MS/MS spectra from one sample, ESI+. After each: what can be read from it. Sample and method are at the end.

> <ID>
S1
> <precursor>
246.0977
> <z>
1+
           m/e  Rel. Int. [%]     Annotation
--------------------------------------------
      246.0973            100    precursor
      200.0918             27 C9H14NO4+ (CH2O2 lost)
      152.0707             16 C8H10NO2+ (C2H6O4 lost)
      210.0762              9 C10H12NO4+ (2 H2O lost)
      154.0863              7 C8H12NO2+ (C2H4O4 lost)
      182.0813              6 C9H12NO3+ (CH2O2 + H2O lost)
      146.0813              5    C6H12NO3+
      136.0758              5     C8H10NO+
      198.0762              4 C9H12NO4+ (CH4O2 lost)
      168.0656              4 C8H10NO3+ (C2H6O3 lost)
      122.0601              4      C7H8NO+
      228.0866              4 C10H14NO5+ (H2O lost)
      172.0605              4 C7H10NO4+ (C3H6O2 lost)
      124.0758              3     C7H10NO+
      164.0708              3 C9H10NO2+ (CH6O4 lost)
      116.0707              3    C5H10NO2+
      140.0707              3    C7H10NO2+
      125.0598              2      C7H9O2+
//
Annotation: Tentatively Mycosporine glycine, COC1=C(NCC(=O)O)CC(O)(CO)CC1=O (C10H15NO6, [M+H]+). Likely class: Carboxylic acids and derivatives. (p = 0.53). Observed at 1.0 min.
Candidates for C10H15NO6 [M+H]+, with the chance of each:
  Mycosporine glycine, COC1=C(NCC(=O)O)CC(O)(CO)CC1=O 53%
  none of these 47%

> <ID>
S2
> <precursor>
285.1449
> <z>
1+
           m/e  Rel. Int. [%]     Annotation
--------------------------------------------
      285.1447            100    precursor
      270.1213             16 C12H18N2O5+•
      197.0922             11 C9H13N2O3+ (C4H8O2 lost)
      252.1107             10 C12H16N2O4+•
      239.1029              9 C11H15N2O4+ (C2H6O lost)
      239.1394              6 C12H19N2O3+ (CH2O2 lost)
      225.1236              6 C11H17N2O3+ from *N=C1CC(O)(CO)CC(NC=CC)=C1OC
      224.1157              6 C11H16N2O3+•
      226.1309              3 C11H18N2O3+•
      253.1184              2 C12H17N2O4+ (CH4O lost)
      195.1130              1 C10H15N2O2+ (C3H6O3 lost)
      267.1345              1 C13H19N2O4+ (H2O lost)
      138.0551              1     C7H8NO2+
      249.1238              1 C13H17N2O3+ (2 H2O lost)
      138.0912              1     C8H12NO+
      217.0975              1 C12H13N2O2+ (CH8O3 lost)
      178.0865              1
      189.1024              1
//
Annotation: [M+H]+ of C13H20N2O5, probably Palythene, CC=CNC1=C(OC)C(=NCC(=O)O)CC(O)(CO)C1. Likely class: Carboxylic acids and derivatives. (p = 0.76). Observed at 1.0 min.
Candidates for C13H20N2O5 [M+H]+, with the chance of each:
  Palythene, CC=CNC1=C(OC)C(=NCC(=O)O)CC(O)(CO)C1 76%
  none of these 24%

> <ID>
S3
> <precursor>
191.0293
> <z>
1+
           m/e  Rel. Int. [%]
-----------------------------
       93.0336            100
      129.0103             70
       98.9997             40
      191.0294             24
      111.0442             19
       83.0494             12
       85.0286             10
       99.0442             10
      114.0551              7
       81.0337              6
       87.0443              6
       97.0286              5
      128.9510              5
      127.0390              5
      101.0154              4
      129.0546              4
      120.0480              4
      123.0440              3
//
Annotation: Formula candidates: C8H12ClOS+ 0.09. Observed at 1.0 min.

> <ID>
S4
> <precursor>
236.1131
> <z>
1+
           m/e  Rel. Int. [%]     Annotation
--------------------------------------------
      138.0551            100 C7H8NO2+ (C2H10O4 lost)
      126.0550             33     C6H8NO2+
      144.0657             25 C6H10NO3+ (C3H8O3 lost)
      168.0656             21 C8H10NO3+ (CH8O3 lost)
      186.0762             19 C8H12NO4+ (CH6O2 lost)
      204.0869             16 C8H14NO5+ (CH4O lost)
       84.0446              8      C4H6NO+
       98.0602              7      C5H8NO+
       96.0444              6      C5H6NO+
       97.0285              4
      182.0813              2
      109.0284              2
      140.0706              2
      200.0919              2
//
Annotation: Likely Methyl 2-acetamido-2-deoxy-glucopyranoside, COC1OC(CO)C(O)C(O)C1NC(C)=O or a close isomer (C9H17NO6, [M+H]+). Likely class: Organooxygen compounds. (p = 0.78). Observed at 1.0 min.

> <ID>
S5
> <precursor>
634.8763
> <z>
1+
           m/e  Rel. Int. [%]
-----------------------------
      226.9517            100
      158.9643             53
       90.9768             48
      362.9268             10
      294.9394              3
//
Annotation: Likely inorganic or metal-containing ion. (p = 0.80). Observed at 0.7 min.

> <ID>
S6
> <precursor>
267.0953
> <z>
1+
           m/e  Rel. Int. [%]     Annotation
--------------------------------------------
      249.1234            100
      123.0807             42      C8H11O+
      113.0599             39      C6H9O2+
      120.0811             32      C8H10N+
      249.0868             30
      145.0860             29     C7H13O3+
      103.0391             26      C4H7O3+
      127.0393             24      C6H7O3+
      231.1133             24
      139.0756             22     C8H11O2+
       83.0494             22       C5H7O+
      208.0969             19
       99.0442             19      C5H7O2+
      101.0600             18      C5H9O2+
      150.0552             17     C8H8NO2+
      111.0444             17      C6H7O2+
      135.0805             16      C9H11O+
      138.0535             16   C5H9NNaO2+
//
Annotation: The ion is C10H16N2NaO5+. Likely class: Carboxylic acids and derivatives. This ion alone may not settle the call. (p = 0.98). Observed at 0.8 min.

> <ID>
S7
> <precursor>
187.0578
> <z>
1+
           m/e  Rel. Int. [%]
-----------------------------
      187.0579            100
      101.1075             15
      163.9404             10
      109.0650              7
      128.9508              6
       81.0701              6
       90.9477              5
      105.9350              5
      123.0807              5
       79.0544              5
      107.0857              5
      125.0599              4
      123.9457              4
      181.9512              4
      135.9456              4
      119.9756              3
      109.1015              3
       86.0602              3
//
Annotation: No annotation. Observed at 1.0 min.

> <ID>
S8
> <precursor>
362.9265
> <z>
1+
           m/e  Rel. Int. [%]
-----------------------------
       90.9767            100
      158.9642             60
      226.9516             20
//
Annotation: Likely inorganic or metal-containing ion. (p = 0.80). Observed at 0.7 min.

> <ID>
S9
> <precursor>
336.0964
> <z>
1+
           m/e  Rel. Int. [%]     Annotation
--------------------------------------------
       93.0547            100      C3H9O3+
      191.0010             47     C6H7O5S+
       75.0444             39      C3H7O2+
      127.0391             23      C6H7O3+
      209.0116             21     C6H9O6S+
      109.0285             19      C6H5O2+
      265.0379             14 C9H13O7S+ (H9NO3 lost)
       99.0442              7      C5H7O2+
       81.0337              6       C5H5O+
       85.0286              6      C4H5O2+
      110.0813              5
      110.0364              5
      319.0695              5 C9H19O10S+ (NH3 lost)
      226.0382              4
       97.0285              3
      227.0222              2
//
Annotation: Tentatively O=S(=O)(O)CC1OC(OCC(O)CO)C(O)C(O)C1O or a related isomer (C9H18O10S, [M+NH4]+). Likely class: Glycerolipids. (p = 0.68). Observed at 0.8 min.
Candidates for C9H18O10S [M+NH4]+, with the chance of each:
  O=S(=O)(O)CC1OC(OCC(O)CO)C(O)C(O)C1O 68%
  O=S(=O)(O)CC1OC(OC(CO)CO)C(O)C(O)C1O 9%
  none of these 23%

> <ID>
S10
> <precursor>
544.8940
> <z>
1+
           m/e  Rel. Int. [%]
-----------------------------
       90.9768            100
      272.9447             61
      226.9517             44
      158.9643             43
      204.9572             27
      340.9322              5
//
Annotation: Likely inorganic or metal-containing ion. (p = 0.80). Observed at 0.7 min.

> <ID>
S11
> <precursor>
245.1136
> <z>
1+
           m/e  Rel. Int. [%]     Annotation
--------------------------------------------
      245.1133            100    precursor
      186.1001             22
      230.0901             14  C9H14N2O5+•
      116.0708              9    C5H10NO2+
      209.0923              5 C10H13N2O3+ (2 H2O lost)
      228.0867              3 C10H14NO5+ (NH3 lost)
      137.0709              2     C7H9N2O+
      199.1077              2 C9H15N2O3+ (CH2O2 lost)
      227.1020              2 C10H15N2O4+ (H2O lost)
       84.0446              1      C4H6NO+
      197.0924              1 C9H13N2O3+ (CH4O2 lost)
      150.0791              1
      151.0868              1 C8H11N2O+ (C2H6O4 lost)
       97.0650              1       C6H9O+
      184.0845              1
       95.0493              1       C6H7O+
      137.0963              1      C9H13O+
      146.0813              1 C6H12NO3+ (C4H5NO2 lost)
//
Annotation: [M+H]+ of C10H16N2O5, probably Palythine, COC1=C(NCC(=O)O)CC(O)(CO)CC1=N. Likely class: Carboxylic acids and derivatives. (p = 0.76). Observed at 0.8 min.
Candidates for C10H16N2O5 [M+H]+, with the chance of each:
  Palythine, COC1=C(NCC(=O)O)CC(O)(CO)CC1=N 76%
  none of these 24%

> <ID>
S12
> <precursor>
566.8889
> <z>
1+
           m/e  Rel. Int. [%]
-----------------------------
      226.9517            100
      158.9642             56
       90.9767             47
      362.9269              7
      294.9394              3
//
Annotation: Likely inorganic or metal-containing ion. (p = 0.80). Observed at 0.7 min.

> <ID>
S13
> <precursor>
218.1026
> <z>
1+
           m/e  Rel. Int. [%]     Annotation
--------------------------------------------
      138.0550            100 C7H8NO2+ (C2H8O3 lost)
      126.0550             27 C6H8NO2+ (C3H8O3 lost)
      168.0657             13 C8H10NO3+ (CH6O2 lost)
       98.0602             11      C5H8NO+
       96.0445             11      C5H6NO+
      140.0706             11 C7H10NO2+ (C2H6O3 lost)
       84.0446             10      C4H6NO+
      158.0813             10 C7H12NO3+ (C2H4O2 lost)
      182.0812             10 C9H12NO3+ (2 H2O lost)
      200.0919              7 C9H14NO4+ (H2O lost)
      144.0657              6 C6H10NO3+ (C3H6O2 lost)
      141.0547              4 C7H9O3+ (C2H7NO2 lost)
      111.0440              4
       85.0286              4
      109.0285              3
      218.1016              3    precursor
      108.0445              3
       97.0286              3
//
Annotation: Tentatively COC1C(CO)OC(O)C(NC(C)=O)C1O or a related isomer (C9H17NO6, [M+H-H2O]+). (p = 0.50). Observed at 0.8 min.
Candidates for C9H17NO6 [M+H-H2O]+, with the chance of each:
  COC1C(CO)OC(O)C(NC(C)=O)C1O 16%
  COC1C(O)C(CO)OC(O)C1NC(C)=O 16%
  COCC1OC(O)C(NC(C)=O)C(O)C1O 9%
  Methyl 2-acetamido-2-deoxy-glucopyranoside, COC1OC(CO)C(O)C(O)C1NC(C)=O 7%
  none of these 52%

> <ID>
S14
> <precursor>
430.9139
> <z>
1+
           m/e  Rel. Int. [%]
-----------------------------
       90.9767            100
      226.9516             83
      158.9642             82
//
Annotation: Probably not a sample metabolite as such: salt cluster ion, C6H6O12Na7+. (p = 0.84). Observed at 0.7 min.

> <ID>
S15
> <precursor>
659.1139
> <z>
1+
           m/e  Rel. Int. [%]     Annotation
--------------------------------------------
      341.0517            100
      115.0367             51    C3H8NaO3+
      230.9936             15
      249.0049             12
      149.0210              4
      212.9829              3
       91.8892              2
//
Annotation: Tentative composition C18H36NaO20S2+. (p = 0.58). Observed at 0.9 min.

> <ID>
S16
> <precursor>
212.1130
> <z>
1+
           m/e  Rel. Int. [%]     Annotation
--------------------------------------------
       85.0286            100      C4H5O2+
      145.0497             71 C6H9O4+ (CH9NO2 lost)
      127.0391             60 C6H7O3+ (CH11NO3 lost)
       91.0391             55      C3H7O3+
      163.0603             45 C6H11O5+ (CH7NO lost)
       97.0285             43      C5H5O2+
       87.0443             21      C4H7O2+
       99.0441             15      C5H7O2+
      159.0652             15 C7H11O4+ (2 H2O + NH3 lost)
      177.0761             11 C7H13O5+ (H2O + NH3 lost)
      109.0288              7      C6H5O2+
       81.0337              4       C5H5O+
      141.0549              4
      115.0390              4
      105.0547              3
      103.0391              3
       75.0444              3
      113.0598              2
//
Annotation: Tentatively Methyl beta-galactoside, COC1OC(CO)C(O)C(O)C1O or a related isomer (C7H14O6, [M+NH4]+). Likely class: Organooxygen compounds. (p = 0.51). Observed at 0.9 min.
Candidates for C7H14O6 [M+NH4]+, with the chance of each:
  Methyl beta-galactoside, COC1OC(CO)C(O)C(O)C1O 51%
  1-(5-hydroxy-4-methoxy-1,3-dioxan-2-yl)ethane-1,2-diol, COC1OC(C(O)CO)OCC1O 11%
  none of these 38%

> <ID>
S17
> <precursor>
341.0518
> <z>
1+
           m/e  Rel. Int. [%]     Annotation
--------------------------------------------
      115.0367            100    C3H8NaO3+
      341.0516             33    precursor
      230.9937             24
      249.0042             19 C6H10NaO7S+ (C3H8O3 lost)
      149.0211             11
      212.9830              5
//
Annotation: Likely O=S(=O)(O)CC1OC(OCC(O)CO)C(O)C(O)C1O or a close isomer (C9H18O10S, [M+Na]+). Likely class: Glycerolipids. (p = 0.71). Observed at 0.8 min.
Candidates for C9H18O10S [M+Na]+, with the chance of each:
  O=S(=O)(O)CC1OC(OCC(O)CO)C(O)C(O)C1O 71%
  O=S(=O)(O)CC1OC(OC(CO)CO)C(O)C(O)C1O 13%
  none of these 16%

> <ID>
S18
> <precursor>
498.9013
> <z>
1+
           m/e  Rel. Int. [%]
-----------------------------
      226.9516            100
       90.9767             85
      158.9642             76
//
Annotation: Probably not a sample metabolite as such: salt cluster ion, C7H3O10F6Na6+. (p = 0.96). Observed at 0.7 min.

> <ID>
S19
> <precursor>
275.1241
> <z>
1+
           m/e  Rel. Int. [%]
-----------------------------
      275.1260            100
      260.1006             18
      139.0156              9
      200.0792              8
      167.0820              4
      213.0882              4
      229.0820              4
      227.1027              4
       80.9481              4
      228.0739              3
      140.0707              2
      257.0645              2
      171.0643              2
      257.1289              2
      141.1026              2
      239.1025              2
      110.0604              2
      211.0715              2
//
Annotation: Mass differences fit C2H6O to 229.0820. Small ions: 167.0820 C8H11N2O2+, 141.1026 C7H13N2O+, 140.0707 C7H10NO2+, 110.0604 C6H8NO+. Observed at 0.8 min.

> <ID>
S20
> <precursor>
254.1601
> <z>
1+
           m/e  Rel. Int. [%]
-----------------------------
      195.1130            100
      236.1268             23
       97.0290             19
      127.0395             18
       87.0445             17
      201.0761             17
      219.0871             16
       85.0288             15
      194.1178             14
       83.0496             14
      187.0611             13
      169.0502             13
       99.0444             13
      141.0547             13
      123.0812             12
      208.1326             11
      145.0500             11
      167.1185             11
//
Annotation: Small ions: 167.1185 C9H15N2O+. Observed at 1.0 min.

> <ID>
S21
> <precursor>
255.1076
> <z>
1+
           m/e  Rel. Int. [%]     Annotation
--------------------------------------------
       85.0286            100      C4H5O2+
       91.0391             82      C3H7O3+
       93.0547             66      C3H9O3+
       97.0285             57      C5H5O2+
      145.0497             41      C6H9O4+
      127.0390             37      C6H7O3+
       75.0444             37      C3H7O2+
      163.0604             20 C6H11O5+ (C3H8O3 lost)
      237.0878              6
      111.0444              6      C6H7O2+
       81.0338              6       C5H5O+
       99.0440              6      C5H7O2+
      123.0555              5
      123.0802              4      C8H11O+
       83.0493              4       C5H7O+
      159.0671              3
      109.0285              3
      115.0388              3
//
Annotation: Tentatively OCC(O)COC1OC(CO)C(O)C(O)C1O or a related isomer (C9H18O8, [M+H]+). (p = 0.51). Observed at 0.9 min.
Candidates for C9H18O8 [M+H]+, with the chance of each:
  OCC(O)COC1OC(CO)C(O)C(O)C1O 51%
  2-(alpha-galactosyl)glycerol, OCC(CO)OC1OC(CO)C(O)C(O)C1O 23%
  OCC(O)COC1(O)COC(C(O)CO)C1O 3%
  none of these 23%

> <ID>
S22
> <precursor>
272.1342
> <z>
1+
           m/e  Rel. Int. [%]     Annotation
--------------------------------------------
       93.0547            100      C3H9O3+
       85.0286             76      C4H5O2+
      145.0497             63      C6H9O4+
       91.0391             61      C3H7O3+
      163.0603             51     C6H11O5+
       97.0285             44      C5H5O2+
      127.0391             41      C6H7O3+
       75.0444             38      C3H7O2+
      255.1080              9 C9H19O8+ (NH3 lost)
       99.0441              5      C5H7O2+
      115.0391              5      C5H7O3+
      103.0392              4
      126.0664              3
      228.1712              3
      109.0286              3
//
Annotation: Tentatively 2-(alpha-galactosyl)glycerol, OCC(CO)OC1OC(CO)C(O)C(O)C1O or a related isomer (C9H18O8, [M+NH4]+). Likely class: Glycerolipids. (p = 0.60). Observed at 0.9 min.
Candidates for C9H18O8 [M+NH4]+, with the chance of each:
  2-(alpha-galactosyl)glycerol, OCC(CO)OC1OC(CO)C(O)C(O)C1O 60%
  OCC(O)COC1OC(CO)C(O)C(O)C1O 19%
  none of these 21%

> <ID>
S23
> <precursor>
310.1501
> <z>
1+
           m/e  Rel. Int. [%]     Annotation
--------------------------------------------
      292.1373            100
      278.1245             50 C11H20NO7+ (CH4O lost)
       85.0287             47      C4H5O2+
      274.0924             42
      121.0285             40      C7H5O2+
      130.0862             38    C6H12NO2+
      113.0598             36      C6H9O2+
      165.0548             34      C9H9O3+
       97.0286             33      C5H5O2+
      111.0442             33      C6H7O2+
       87.0442             33      C4H7O2+
      260.1129             31 C11H18NO6+ (CH6O2 lost)
      197.0443             29      C9H9O5+
      138.0549             29     C7H8NO2+
      167.0344             28      C8H7O4+
      131.0704             27     C6H11O3+
      116.0711             24    C5H10NO2+
      146.0810             24    C6H12NO3+
//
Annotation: Ion C12H24NO8+, likely [M+H]+ of C12H23NO8; structure open. (p = 0.91). Observed at 0.8 min.

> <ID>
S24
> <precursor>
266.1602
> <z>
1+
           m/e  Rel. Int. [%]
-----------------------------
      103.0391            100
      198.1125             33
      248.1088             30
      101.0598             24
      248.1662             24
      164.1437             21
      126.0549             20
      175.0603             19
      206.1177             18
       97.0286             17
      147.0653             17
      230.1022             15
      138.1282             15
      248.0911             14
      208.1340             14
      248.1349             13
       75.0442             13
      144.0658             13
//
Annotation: Small ions: 147.0653 C6H11O4+, 103.0391 C4H7O3+, 101.0598 C5H9O2+, 75.0442 C3H7O2+. Observed at 0.8 min.

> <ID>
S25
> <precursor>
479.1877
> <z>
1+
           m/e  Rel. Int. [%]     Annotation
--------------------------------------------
      138.0551            100     C7H8NO2+
      204.0869             40    C8H14NO5+
      186.0762             30    C8H12NO4+
      168.0656             27    C8H10NO3+
      126.0550             23     C6H8NO2+
      144.0656             18    C6H10NO3+
       98.0602              5      C5H8NO+
      479.1854              4    precursor
       84.0447              3
       96.0444              3
      363.0344              2
      109.0283              2
//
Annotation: Likely (NAG)(NAM)-None, CC(=O)NC1C(OC2C(CO)OC(O)C(NC(C)=O)C2OC(C)C(=O)O)OC(CO)C(O)C1O or a close isomer (C19H32N2O13, [M+H-H2O]+). Likely class: Organooxygen compounds. (p = 0.82). Observed at 0.9 min.
Candidates, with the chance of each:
  (NAG)(NAM)-None, CC(=O)NC1C(OC2C(CO)OC(O)C(NC(C)=O)C2OC(C)C(=O)O)OC(CO)C(O)C1O as [M+H-H2O]+ 24%
  (NAG)(anNAM)-None, CC(=O)NC1C(OC2C3COC(O3)C(NC(C)=O)C2OC(C)C(=O)O)OC(CO)C(O)C1O as [M+H]+ 7%
  beta-MurNAc-(1->4)-GlcpNAc, CC(=O)NC1C(O)OC(CO)C(OC2OC(CO)C(O)C(OC(C)C(=O)O)C2NC(C)=O)C1O as [M+H-H2O]+ 7%
  CC(=O)NC1C(OC(=O)C(C)OC2C(O)C(CO)OC(O)C2NC(C)=O)OC(CO)C(O)C1O as [M+H-H2O]+ 3%
  none of these 59%

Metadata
Instrument: Q Exactive
Study design: Dissolved organic matter samples were analysed by LC-MS/MS as part of an inter-laboratory comparison. Sample types appear to be A, M and mixtures of A with M at different proportions, with triplicate runs.
Preparation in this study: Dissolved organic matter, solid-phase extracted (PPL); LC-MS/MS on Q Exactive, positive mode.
Method: Q Exactive, positive mode, MS2
Material: dissolved organic matter
Data set: DOM Interlab-LCMS Lab1
Repository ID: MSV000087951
